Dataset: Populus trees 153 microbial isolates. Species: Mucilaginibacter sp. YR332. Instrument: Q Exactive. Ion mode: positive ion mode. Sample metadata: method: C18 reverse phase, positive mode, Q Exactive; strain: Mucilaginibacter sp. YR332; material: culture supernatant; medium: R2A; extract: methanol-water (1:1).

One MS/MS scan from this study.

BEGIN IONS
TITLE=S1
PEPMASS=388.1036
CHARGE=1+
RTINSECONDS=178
352.0824 100 C19H14NO6+
334.0718 46 C19H12NO5+
370.0932 31 C19H16NO7+
353.0858 14
370.1285 11
324.0874 8 C18H14NO5+
335.0754 6
195.1496 6
167.1547 6
306.0771 5 C18H12NO4+
371.0961 5
223.1444 4
189.1602 3
352.1184 3
201.1239 2
324.1236 2
END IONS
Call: Best ion formula, uncertain: C19H18NO8+.
